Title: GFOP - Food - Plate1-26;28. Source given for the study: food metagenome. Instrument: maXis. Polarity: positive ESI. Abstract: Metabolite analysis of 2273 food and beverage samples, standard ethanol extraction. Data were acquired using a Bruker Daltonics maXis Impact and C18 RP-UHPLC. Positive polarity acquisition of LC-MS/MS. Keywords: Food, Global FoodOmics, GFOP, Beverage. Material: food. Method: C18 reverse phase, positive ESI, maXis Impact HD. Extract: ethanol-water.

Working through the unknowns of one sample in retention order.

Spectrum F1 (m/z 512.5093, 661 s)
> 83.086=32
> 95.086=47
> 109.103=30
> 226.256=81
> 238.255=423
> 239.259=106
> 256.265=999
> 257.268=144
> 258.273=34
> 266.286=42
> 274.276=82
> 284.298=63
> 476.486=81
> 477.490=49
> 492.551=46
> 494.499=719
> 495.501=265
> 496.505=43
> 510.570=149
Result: Ion C32H66NO3+, likely [M+H]+ of C32H65NO3; structure open. Class: Sphingolipids.
Fragment ions: 95.086 = C7H11+; 238.255 = C16H32N+; 256.265 = C16H34NO+; 266.286 = C18H36N+; 274.276 = C16H36NO2+; 476.486 = C32H62NO+ (loss of 2 H2O)

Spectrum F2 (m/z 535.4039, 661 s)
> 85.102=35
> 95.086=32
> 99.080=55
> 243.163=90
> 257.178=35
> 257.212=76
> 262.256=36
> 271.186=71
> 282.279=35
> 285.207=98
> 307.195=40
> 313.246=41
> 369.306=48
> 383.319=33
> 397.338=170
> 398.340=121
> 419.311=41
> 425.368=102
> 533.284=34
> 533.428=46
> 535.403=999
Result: Small ions: 95.086 C7H11+, 85.102 C6H13+.

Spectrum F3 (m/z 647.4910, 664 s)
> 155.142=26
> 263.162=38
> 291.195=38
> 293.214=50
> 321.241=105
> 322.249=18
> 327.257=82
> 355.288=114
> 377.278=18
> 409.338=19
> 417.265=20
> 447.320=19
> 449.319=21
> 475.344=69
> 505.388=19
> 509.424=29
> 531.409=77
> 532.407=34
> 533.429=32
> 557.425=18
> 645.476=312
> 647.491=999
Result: Ion formula probably C37H68NaO7+. This scan alone may not settle the call.

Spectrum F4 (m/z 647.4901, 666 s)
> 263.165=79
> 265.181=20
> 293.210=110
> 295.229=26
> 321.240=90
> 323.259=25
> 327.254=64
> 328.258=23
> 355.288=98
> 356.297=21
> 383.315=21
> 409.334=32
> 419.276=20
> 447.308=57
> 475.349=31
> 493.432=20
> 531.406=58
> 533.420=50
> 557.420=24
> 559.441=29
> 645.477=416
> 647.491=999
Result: Ion formula probably C37H68NaO7+. This scan alone may not settle the call.

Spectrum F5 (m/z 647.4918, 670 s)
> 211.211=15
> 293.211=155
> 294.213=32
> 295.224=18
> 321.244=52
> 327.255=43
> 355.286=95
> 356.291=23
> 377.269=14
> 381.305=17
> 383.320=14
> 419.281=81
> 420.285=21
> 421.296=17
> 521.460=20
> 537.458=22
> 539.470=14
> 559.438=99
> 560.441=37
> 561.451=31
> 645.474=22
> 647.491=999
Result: Ion formula probably C37H68NaO7+.
Fragment ions: 295.224 = C16H32NaO3+; 321.244 = C20H33O3+; 327.255 = C19H35O4+; 355.286 = C21H39O4+; 421.296 = C25H41O5+; 521.460 = C33H61O4+ (loss of C4H7NaO3); 539.470 = C33H63O5+ (loss of C4H5NaO2); 559.438 = C35H59O5+ (loss of C2H9NaO2); 647.491 = C37H68NaO7+ (precursor)

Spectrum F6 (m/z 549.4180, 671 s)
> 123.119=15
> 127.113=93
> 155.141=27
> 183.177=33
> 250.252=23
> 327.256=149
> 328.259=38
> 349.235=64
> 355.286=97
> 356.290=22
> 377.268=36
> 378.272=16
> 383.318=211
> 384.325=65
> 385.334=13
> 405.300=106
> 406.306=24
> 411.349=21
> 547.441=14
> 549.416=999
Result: Ion formula probably C31H58NaO6+.
Fragment ions: 127.113 = C8H15O+; 349.235 = C19H34NaO4+; 355.286 = C21H39O4+ (loss of C10H19NaO2); 377.268 = C21H38NaO4+ (loss of C10H20O2); 383.318 = C23H43O4+ (loss of C8H15NaO2); 385.334 = C23H45O4+ (loss of C8H13NaO2); 405.300 = C23H42NaO4+ (loss of C8H16O2); 411.349 = C25H47O4+ (loss of C6H11NaO2); 549.416 = C31H58NaO6+ (precursor)

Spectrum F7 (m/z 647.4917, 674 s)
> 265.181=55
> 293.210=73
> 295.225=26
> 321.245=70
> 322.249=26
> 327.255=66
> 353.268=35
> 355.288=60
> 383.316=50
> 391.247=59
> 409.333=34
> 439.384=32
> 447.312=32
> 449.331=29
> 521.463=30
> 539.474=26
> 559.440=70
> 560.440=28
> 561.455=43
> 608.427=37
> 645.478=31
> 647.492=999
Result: Unassigned.

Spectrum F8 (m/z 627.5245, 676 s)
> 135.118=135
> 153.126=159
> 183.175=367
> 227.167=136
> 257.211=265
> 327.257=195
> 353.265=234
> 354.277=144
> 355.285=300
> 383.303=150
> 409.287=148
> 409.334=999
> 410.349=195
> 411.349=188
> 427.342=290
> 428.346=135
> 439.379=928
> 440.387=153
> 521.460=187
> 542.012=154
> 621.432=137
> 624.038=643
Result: Ion formula probably C37H71O7+.
Fragment ions: 135.118 = C10H15+; 153.126 = C10H17O+; 183.175 = C12H23O+; 257.211 = C15H29O3+; 355.285 = C21H39O4+; 409.334 = C25H45O4+; 411.349 = C25H47O4+; 427.342 = C25H47O5+; 439.379 = C27H51O4+ (loss of C10H20O3); 521.460 = C33H61O4+ (loss of C4H10O3)

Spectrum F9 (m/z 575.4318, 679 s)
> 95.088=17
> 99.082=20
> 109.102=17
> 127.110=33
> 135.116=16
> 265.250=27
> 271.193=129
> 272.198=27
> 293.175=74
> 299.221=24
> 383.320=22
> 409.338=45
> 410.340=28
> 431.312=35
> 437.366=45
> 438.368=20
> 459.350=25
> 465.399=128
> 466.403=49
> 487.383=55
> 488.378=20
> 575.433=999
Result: Composition C33H60NaO6+; not identified further. This scan alone may not settle the call.

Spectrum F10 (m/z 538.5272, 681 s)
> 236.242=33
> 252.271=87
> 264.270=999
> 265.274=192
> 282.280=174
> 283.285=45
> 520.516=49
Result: Candidate ion formulas, none certain: C33H68N3O2+, score 0.09.

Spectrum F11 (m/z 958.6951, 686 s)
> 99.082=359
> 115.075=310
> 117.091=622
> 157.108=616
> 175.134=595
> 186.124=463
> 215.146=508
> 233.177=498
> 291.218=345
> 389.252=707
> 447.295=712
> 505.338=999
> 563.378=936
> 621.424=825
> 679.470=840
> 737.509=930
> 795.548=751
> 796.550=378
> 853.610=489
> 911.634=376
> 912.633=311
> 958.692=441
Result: Small ions: 99.082 C6H11O+.

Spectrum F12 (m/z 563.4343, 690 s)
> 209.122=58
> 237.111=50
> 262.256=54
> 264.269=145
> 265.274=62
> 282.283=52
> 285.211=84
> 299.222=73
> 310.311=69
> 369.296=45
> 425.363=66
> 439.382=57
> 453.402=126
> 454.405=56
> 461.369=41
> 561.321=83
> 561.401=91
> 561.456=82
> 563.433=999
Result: Ion formula probably C35H60KN2O+. This ion alone may not settle the call.

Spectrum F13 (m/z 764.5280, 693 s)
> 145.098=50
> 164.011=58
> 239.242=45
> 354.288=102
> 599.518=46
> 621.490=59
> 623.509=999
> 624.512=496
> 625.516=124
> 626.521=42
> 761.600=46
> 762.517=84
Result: Composition C43H75NO8P+; not identified further.

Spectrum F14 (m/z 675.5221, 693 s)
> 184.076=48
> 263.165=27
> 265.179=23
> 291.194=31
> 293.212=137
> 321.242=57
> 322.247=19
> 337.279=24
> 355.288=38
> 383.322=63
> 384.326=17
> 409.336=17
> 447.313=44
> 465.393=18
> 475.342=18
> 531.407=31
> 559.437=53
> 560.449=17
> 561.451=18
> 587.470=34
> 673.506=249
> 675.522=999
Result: Ion formula probably C39H72NaO7+. This scan alone may not settle the call.

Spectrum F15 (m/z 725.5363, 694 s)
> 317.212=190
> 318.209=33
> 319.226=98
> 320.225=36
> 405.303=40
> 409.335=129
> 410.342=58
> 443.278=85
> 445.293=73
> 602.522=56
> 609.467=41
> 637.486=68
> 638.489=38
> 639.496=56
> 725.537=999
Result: Ion C43H74NaO7+, likely [M+Na]+ of C43H74O7; structure open.
Fragment ions: 317.212 = C20H29O3+; 405.303 = C25H41O4+; 725.537 = C43H74NaO7+ (precursor)

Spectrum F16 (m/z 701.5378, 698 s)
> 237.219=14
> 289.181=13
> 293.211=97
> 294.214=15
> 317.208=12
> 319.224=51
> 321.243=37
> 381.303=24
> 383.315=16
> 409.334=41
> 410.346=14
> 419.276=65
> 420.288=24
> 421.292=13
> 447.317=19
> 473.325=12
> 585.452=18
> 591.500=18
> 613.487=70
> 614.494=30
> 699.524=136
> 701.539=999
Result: Ion formula probably C41H74NaO7+. This scan alone may not settle the call.
Fragment ions: 289.181 = C18H25O3+; 321.243 = C20H33O3+; 381.303 = C23H41O4+; 409.334 = C25H45O4+; 473.325 = C27H46NaO5+; 585.452 = C35H62NaO5+ (loss of C6H12O2); 613.487 = C39H65O5+ (loss of C2H9NaO2); 701.539 = C41H74NaO7+ (precursor)

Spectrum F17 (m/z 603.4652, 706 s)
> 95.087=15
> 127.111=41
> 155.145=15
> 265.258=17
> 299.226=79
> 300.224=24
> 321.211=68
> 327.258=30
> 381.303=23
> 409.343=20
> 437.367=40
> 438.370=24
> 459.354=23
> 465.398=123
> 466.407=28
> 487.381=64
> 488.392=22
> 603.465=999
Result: Ion formula probably C35H64NaO6+. This scan alone may not settle the call.

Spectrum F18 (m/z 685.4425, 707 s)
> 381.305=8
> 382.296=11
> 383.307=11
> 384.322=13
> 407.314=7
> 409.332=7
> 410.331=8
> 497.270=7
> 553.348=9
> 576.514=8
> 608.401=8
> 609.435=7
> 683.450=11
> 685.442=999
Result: Ion formula probably C42H63NaO4P+. This ion alone may not settle the call.

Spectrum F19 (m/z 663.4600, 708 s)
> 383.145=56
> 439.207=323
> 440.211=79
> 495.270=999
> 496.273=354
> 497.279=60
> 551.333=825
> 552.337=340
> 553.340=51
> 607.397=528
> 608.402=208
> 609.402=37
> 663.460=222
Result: Composition C42H64O4P+; not identified further.

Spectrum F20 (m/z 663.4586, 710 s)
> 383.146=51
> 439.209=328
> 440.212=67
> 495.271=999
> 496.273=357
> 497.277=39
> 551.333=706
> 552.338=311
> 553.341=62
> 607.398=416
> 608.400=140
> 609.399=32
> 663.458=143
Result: Composition C42H64O4P+; not identified further.

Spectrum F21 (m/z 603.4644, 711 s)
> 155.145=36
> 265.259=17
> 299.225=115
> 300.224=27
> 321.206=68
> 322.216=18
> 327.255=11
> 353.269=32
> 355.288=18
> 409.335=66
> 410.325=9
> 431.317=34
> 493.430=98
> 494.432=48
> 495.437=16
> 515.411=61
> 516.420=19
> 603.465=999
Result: Composition C35H64NaO6+; not identified further.

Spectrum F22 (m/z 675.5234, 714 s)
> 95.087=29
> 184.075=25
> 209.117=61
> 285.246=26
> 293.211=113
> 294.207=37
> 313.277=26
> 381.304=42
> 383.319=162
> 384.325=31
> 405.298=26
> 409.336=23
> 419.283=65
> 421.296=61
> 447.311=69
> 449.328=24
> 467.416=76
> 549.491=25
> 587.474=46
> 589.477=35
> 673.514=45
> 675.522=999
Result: Ion formula probably C39H72NaO7+. This scan alone may not settle the call.
